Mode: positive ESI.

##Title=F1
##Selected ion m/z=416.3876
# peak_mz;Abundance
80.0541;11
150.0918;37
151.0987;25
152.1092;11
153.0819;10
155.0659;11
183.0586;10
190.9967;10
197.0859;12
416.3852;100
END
Best ion formula, uncertain: C28H50NO+. Retention time: 9.0 min.

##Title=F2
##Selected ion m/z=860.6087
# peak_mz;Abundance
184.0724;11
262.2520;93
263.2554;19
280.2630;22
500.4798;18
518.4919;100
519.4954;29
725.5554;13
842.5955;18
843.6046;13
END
Tentatively the lipid Hex2Cer 34:2;O2 (C46H85NO13, [M+H]+). Retention time: 9.7 min.
Assigned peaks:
262.2520 C18H32N+
280.2630 C18H34NO+
518.4919 C34H64NO2+
725.5554 C42H77O9+
842.5955 C46H84NO12+
843.6046 C46H85NO12+•

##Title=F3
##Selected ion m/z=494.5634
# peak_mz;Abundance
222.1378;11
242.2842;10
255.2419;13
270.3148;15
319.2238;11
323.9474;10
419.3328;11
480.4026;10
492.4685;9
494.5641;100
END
Best ion formula, uncertain: C34H72N+. This scan alone may not settle the call. Retention time: 11.4 min.

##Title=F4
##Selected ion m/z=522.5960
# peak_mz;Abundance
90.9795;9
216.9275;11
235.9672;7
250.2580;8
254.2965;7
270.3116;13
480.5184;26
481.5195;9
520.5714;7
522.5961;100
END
Best ion formula, uncertain: C36H76N+. Retention time: 12.0 min.

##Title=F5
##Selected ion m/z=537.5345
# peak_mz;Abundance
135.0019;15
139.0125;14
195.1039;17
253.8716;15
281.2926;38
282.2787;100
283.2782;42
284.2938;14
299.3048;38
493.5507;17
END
Ion C34H69N2O2+, likely [M+H]+ of C34H68N2O2; structure open. Retention time: 12.0 min.

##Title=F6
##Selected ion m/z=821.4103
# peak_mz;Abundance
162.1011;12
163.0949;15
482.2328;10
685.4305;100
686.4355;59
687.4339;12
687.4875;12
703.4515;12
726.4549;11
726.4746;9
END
Unassigned. Retention time: 12.7 min.

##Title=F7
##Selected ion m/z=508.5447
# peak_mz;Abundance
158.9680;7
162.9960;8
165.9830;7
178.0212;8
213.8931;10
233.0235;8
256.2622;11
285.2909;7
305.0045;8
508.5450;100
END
Best ion formula, uncertain: C34H70NO+. Retention time: 13.0 min.

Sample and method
Organism: Homo sapiens
Mass spectrometer: maXis
Sample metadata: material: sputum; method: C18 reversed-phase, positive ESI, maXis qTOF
Project: Cross Sectional CF Sputum Samples
